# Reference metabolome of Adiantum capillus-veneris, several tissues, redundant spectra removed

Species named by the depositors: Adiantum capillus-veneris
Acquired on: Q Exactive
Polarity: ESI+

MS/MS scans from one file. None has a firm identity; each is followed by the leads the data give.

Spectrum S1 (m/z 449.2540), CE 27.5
67.055 37 C5H7+
79.055 59 C6H7+
81.071 47 C6H9+
91.055 54 C7H7+
93.071 63 C7H9+
107.086 30 C8H11+
117.070 29 C9H9+
287.055 100
387.272 30
449.254 42 C25H37O7+ precursor
Call: Composition C25H37O7+; not identified further. Estimated probability 0.93.

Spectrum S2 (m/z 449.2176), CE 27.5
69.034 64 C4H5O+
79.055 77 C6H7+
81.071 94 C6H9+
91.055 68 C7H7+
93.071 78 C7H9+
105.070 78 C8H9+
107.086 68 C8H11+
145.101 74 C11H13+
157.101 100 C12H13+
287.055 66
Call: Best ion formula, uncertain: C24H33O8+. Estimated probability 0.89.

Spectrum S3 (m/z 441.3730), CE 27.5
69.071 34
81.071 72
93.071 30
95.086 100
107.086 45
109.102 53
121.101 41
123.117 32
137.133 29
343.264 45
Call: Low-mass fragments fit 137.133 C10H17+, 123.117 C9H15+, 121.101 C9H13+, 109.102 C8H13+, 107.086 C8H11+, 95.086 C7H11+, 93.071 C7H9+.

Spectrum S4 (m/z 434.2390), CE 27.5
81.070 36 C6H9+
91.055 60 C7H7+
93.070 54 C7H9+
105.070 68 C8H9+
107.086 100 C8H11+
121.102 37 C9H13+
131.086 40 C10H11+
133.101 51 C10H13+
149.133 82 C11H17+
159.117 36 C12H15+
Call: Best ion formula, uncertain: C20H36NO9+. This spectrum alone may not be enough to confirm it. Estimated probability 0.61.

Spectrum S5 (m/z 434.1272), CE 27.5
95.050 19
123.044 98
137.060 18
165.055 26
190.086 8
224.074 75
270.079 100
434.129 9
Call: Formula candidates: C21H24NO7S+ 0.80. If right, neutral C21H23NO7S, [M+H]+. Under C21H24NO7S+: fragments: 270.079 C12H16NO4S+, 224.074 C11H14NO2S+, 190.086 C11H12NO2+, 165.055 C9H9O3+, 137.060 C8H9O2+, 123.044 C7H7O2+, 95.050 C6H7O+.

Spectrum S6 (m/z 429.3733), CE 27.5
81.071 76 C6H9+
95.086 100 C7H11+
107.086 42 C8H11+
109.102 61 C8H13+
121.101 42 C9H13+
123.117 41 C9H15+
137.133 42 C10H17+
145.102 37 C11H13+
149.133 39 C11H17+
163.148 34 C12H19+
Call: Ion C29H49O2+, likely [M+H]+ of C29H48O2; structure open. Estimated probability 0.83.
Chance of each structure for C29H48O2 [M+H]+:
0.06 C=C(C)C1CCC2C3CCC(C(C)CCCC(C)C)C3(C)CCC2C12CCC(=O)OC2
0.03 CC(C)CCCC(C)C1CCC2C3CCC4CC5OC(=O)CC5CC4(C)C3CCC12C
0.03 Stigmastane-3,6-dione, CCC(CCC(C)C1CCC2C3CC(=O)C4CC(=O)CCC4(C)C3CCC12C)C(C)C
0.88 other

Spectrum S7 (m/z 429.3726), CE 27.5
69.071 49 C5H9+
81.071 100 C6H9+
93.071 46 C7H9+
95.086 99 C7H11+
107.086 63 C8H11+
109.102 65 C8H13+
119.086 51 C9H11+
123.117 55 C9H15+
145.101 68 C11H13+
163.148 55 C12H19+
Call: Ion C29H49O2+, likely [M+H]+ of C29H48O2; structure open. Estimated probability 0.84.

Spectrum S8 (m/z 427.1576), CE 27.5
150.078 100 C6H8N5+
179.034 17 C9H7O4+
295.115 19 C11H15N6O4+
Call: Ion C16H23N6O8+, likely [M+H]+ of C16H22N6O8; structure open. Likely class: Purine nucleosides. Estimated probability 0.83.
Chance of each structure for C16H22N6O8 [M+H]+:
0.51 CC(O)C(NC(=O)N(C)c1ncnc2c1ncn2C1OC(CO)C(O)C1O)C(=O)O
0.49 other

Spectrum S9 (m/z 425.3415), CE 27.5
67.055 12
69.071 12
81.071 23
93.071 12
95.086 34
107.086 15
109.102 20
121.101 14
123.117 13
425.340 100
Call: Low-mass fragments fit 123.117 C9H15+, 121.101 C9H13+, 109.102 C8H13+, 107.086 C8H11+, 95.086 C7H11+, 93.071 C7H9+.

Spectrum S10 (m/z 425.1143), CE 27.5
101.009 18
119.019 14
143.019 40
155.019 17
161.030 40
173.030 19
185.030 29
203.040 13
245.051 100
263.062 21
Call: Losses from the precursor: C6H10O5 to 263.062, C6H12O6 to 245.051, C12H20O10 to 101.009. Formula candidates: C20H22N2NaO5S+ 0.12.

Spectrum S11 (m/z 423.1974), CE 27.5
60.082 3
73.066 6 C4H9O+
90.092 100 C4H12NO+
103.087 3
175.144 57 C8H19N2O2+
338.144 6
Call: Best ion formula, uncertain: C17H31N2O10+. Estimated probability 0.51.

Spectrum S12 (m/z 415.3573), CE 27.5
67.055 27 C5H7+
69.071 30 C5H9+
81.071 54 C6H9+
95.086 100 C7H11+
107.086 33 C8H11+
109.102 62 C8H13+
121.102 39 C9H13+
123.117 37 C9H15+
137.133 36 C10H17+
415.357 85 C28H47O2+ precursor
Call: Ion C28H47O2+, likely [M+H]+ of C28H46O2; structure open. Estimated probability 0.82.

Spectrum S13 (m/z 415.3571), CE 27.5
69.071 30 C5H9+
81.071 59 C6H9+
93.071 30 C7H9+
95.086 100 C7H11+
107.086 38 C8H11+
109.102 42 C8H13+
121.102 32 C9H13+
123.117 40 C9H15+
137.133 28 C10H17+
415.357 37 C28H47O2+ precursor
Call: Ion C28H47O2+, likely [M+H]+ of C28H46O2; structure open. Estimated probability 0.84.

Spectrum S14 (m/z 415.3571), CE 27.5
69.071 28 C5H9+
81.071 67 C6H9+
93.071 32 C7H9+
95.086 100 C7H11+
107.086 39 C8H11+
109.102 47 C8H13+
121.102 43 C9H13+
123.117 38 C9H15+
137.133 33 C10H17+
415.358 42 C28H47O2+ precursor
Call: Ion C28H47O2+, likely [M+H]+ of C28H46O2; structure open. Estimated probability 0.83.

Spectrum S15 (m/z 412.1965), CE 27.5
69.071 8 C5H9+
79.055 11 C6H7+
83.050 28 C5H7O+
89.060 18 C4H9O2+
93.070 13 C7H9+
95.086 8 C7H11+
139.039 46 C7H7O3+
139.112 100 C9H15O+
145.122 9 C8H17O2+
277.144 90 C16H21O4+
Call: Ion C20H30NO8+, likely [M+NH4]+ of C20H26O8; structure open. Estimated probability 0.76.

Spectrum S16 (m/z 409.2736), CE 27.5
91.055 32 C7H7+
93.070 39 C7H9+
95.050 46 C6H7O+
105.070 100 C8H9+
119.086 61 C9H11+
145.101 32 C11H13+
147.117 41 C11H15+
175.112 30 C12H15O+
221.154 56 C14H21O2+
409.273 36 C27H37O3+ precursor
Call: Ion C27H37O3+, likely [M+H]+ of C27H36O3; structure open. Estimated probability 0.80.
Chance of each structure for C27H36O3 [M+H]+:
0.23 Apo-10'-violaxanthal, CC(C=CC=O)=CC=CC=C(C)C=CC=C(C)C=CC12OC1(C)CC(O)CC2(C)C
0.05 CC(C=CC=O)=CC=CC=C(C)C=CC=C(C)C1C=C2C(C)(C)CC(O)CC2(C)O1 (in silico)
0.03 CC(=O)CCCC(C)(C)C(=O)C=CC(C)=CC=CC(C)=CC=CC=C(C)C=CC=O
0.69 other

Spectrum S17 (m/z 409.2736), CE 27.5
91.055 37 C7H7+
93.070 38 C7H9+
95.050 43 C6H7O+
105.070 100 C8H9+
119.086 68 C9H11+
145.101 33 C11H13+
147.117 43 C11H15+
175.112 30 C12H15O+
221.154 57 C14H21O2+
409.273 37 C27H37O3+ precursor
Call: Ion C27H37O3+, likely [M+H]+ of C27H36O3; structure open. Estimated probability 0.80.
Chance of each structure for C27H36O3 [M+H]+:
0.23 Apo-10'-violaxanthal, CC(C=CC=O)=CC=CC=C(C)C=CC=C(C)C=CC12OC1(C)CC(O)CC2(C)C
0.05 CC(C=CC=O)=CC=CC=C(C)C=CC=C(C)C1C=C2C(C)(C)CC(O)CC2(C)O1 (in silico)
0.03 CC(=O)CCCC(C)(C)C(=O)C=CC(C)=CC=CC(C)=CC=CC=C(C)C=CC=O
0.69 other

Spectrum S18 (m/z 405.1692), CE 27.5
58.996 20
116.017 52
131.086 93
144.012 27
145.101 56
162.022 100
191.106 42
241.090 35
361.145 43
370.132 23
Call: Losses from the precursor: H2O + NH3 to 370.132. Low-mass fragments fit 145.101 C11H13+, 131.086 C10H11+. Formula candidates: C17H29N2O7S+ 0.31.

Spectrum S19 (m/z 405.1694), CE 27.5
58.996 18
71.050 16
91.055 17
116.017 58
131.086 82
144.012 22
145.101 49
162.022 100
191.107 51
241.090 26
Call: Formula candidates: C17H29N2O7S+ 0.71. If right, neutral C17H28N2O7S, [M+H]+. Under C17H29N2O7S+: main product ions: 241.090 C12H17O3S+, 191.107 C12H15O2+, 162.022 C5H8NO3S+, 145.101 C11H13+, 144.012 C5H6NO2S+, 131.086 C10H11+, 116.017 C4H6NOS+, 91.055 C7H7+, 71.050 C4H7O+, 58.996 C2H3S+.

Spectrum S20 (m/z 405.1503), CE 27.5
85.029 26 C4H5O2+
95.050 15 C6H7O+
117.034 15 C8H5O+
121.029 12 C7H5O2+
135.044 20 C8H7O2+
145.029 15 C9H5O2+
152.071 32 C8H10NO2+
163.039 100 C9H7O3+
182.081 46 C9H12NO3+
248.092 45 C13H14NO4+
Call: Best ion formula, uncertain: C16H25N2O10+. Estimated probability 0.63.

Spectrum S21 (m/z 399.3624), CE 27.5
67.055 28 C5H7+
81.071 69 C6H9+
93.070 31 C7H9+
95.086 100 C7H11+
107.086 39 C8H11+
109.102 50 C8H13+
121.101 41 C9H13+
123.117 38 C9H15+
137.133 44 C10H17+
399.362 38 C28H47O+ precursor
Call: Ion C28H47O+, likely [M+H]+ of C28H46O; structure open. Estimated probability 0.78.

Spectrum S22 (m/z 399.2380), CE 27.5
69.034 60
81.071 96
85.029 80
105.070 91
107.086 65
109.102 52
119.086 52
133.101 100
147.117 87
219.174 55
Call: Losses from the precursor: C6H12O6 to 219.174. Low-mass fragments fit 147.117 C11H15+, 133.101 C10H13+, 119.086 C9H11+, 109.102 C8H13+, 107.086 C8H11+, 105.070 C8H9+.

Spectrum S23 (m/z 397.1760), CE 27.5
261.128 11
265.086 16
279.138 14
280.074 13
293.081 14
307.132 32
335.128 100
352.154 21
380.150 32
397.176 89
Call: Losses from the precursor: NH3 to 380.150, CH3NO to 352.154.

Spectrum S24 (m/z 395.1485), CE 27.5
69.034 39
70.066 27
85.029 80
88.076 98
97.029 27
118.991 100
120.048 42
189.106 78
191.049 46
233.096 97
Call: Losses from the precursor: C6H10O5 to 233.096. Low-mass fragments fit 97.029 C5H5O2+, 88.076 C4H10NO+, 85.029 C4H5O2+. Formula candidates: C15H27N2O8S+ 0.50.

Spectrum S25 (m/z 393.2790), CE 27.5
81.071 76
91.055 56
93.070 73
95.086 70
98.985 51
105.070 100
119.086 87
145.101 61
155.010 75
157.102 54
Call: Low-mass fragments fit 157.102 C12H13+, 145.101 C11H13+, 119.086 C9H11+, 105.070 C8H9+, 95.086 C7H11+, 93.070 C7H9+, 91.055 C7H7+.

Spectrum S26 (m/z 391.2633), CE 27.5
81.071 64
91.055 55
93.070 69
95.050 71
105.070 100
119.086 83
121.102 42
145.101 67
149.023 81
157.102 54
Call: Low-mass fragments fit 157.102 C12H13+, 145.101 C11H13+, 121.102 C9H13+, 119.086 C9H11+, 105.070 C8H9+, 95.050 C6H7O+, 93.070 C7H9+, 91.055 C7H7+. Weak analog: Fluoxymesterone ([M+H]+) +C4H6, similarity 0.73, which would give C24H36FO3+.

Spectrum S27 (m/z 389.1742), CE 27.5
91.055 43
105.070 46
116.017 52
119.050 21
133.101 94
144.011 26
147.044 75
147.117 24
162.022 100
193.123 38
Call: Formula candidates: C17H29N2O6S+ 0.83. Under C17H29N2O6S+: peaks explained: 193.123 C12H17O2+, 162.022 C5H8NO3S+, 147.117 C11H15+, 147.044 C9H7O2+, 144.011 C5H6NO2S+, 133.101 C10H13+, 119.050 C8H7O+, 116.017 C4H6NOS+, 105.070 C8H9+, 91.055 C7H7+.

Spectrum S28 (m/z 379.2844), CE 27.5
67.055 54 C5H7+
79.055 46 C6H7+
81.071 56 C6H9+
91.055 69 C7H7+
93.071 54 C7H9+
105.070 59 C8H9+
119.086 53 C9H11+
269.227 53 C20H29+
287.237 100 C20H31O+ (C3H8O3 lost)
379.285 63 C23H39O4+ precursor
Call: A weak lead: MG 20:4, C23H38O4, [M+H]+. Estimated probability 0.61.

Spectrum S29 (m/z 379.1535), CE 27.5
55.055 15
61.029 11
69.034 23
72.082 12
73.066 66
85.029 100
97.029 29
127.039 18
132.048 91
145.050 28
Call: Low-mass fragments fit 145.050 C6H9O4+, 127.039 C6H7O3+, 97.029 C5H5O2+, 85.029 C4H5O2+.

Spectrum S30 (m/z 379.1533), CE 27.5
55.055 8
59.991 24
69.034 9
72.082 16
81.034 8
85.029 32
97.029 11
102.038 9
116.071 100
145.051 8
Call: Low-mass fragments fit 116.071 C5H10NO2+, 97.029 C5H5O2+, 85.029 C4H5O2+. Formula candidates: C15H27N2O7S+ 0.28.

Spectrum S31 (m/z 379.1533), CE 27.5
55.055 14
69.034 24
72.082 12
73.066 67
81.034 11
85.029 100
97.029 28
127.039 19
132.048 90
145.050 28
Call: Low-mass fragments fit 145.050 C6H9O4+, 127.039 C6H7O3+, 97.029 C5H5O2+, 85.029 C4H5O2+, 81.034 C5H5O+.

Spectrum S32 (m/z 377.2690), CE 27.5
67.055 58 C5H7+
79.055 48 C6H7+
81.071 60 C6H9+
91.055 62 C7H7+
105.070 51 C8H9+
119.086 46 C9H11+
131.086 48 C10H11+
267.211 47 C20H27+
285.221 73 C20H29O+ (C3H8O3 lost)
377.270 100 C23H37O4+ precursor
Call: Probably MG 20:5, C23H36O4, as [M+H]+. Estimated probability 0.76.

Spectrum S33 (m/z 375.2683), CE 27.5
79.055 39 C6H7+
81.071 50 C6H9+
91.055 61 C7H7+
93.070 75 C7H9+
105.070 100 C8H9+
119.086 79 C9H11+
121.101 62 C9H13+
131.086 46 C10H11+
145.101 57 C11H13+
157.101 42 C12H13+
Call: Best ion formula, uncertain: C27H35O+. Estimated probability 0.74.
Chance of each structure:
0.13 3-hydroxy-10'-apo-alpha-carotenal, CC(C=CC=O)=CC=CC=C(C)C=CC=C(C)C=CC1C(C)=CC(O)CC1(C)C as [M+H-H2O]+
0.09 CC(C=CC=O)=CC=CC=C(C)C=CC=C(C)C=CC1C(C)=CC=CC1(C)C as [M+H]+ (in silico)
0.78 other

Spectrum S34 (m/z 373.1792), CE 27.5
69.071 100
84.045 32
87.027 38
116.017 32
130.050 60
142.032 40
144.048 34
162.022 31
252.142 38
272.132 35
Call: Low-mass fragments fit 130.050 C5H8NO3+, 84.045 C4H6NO+.
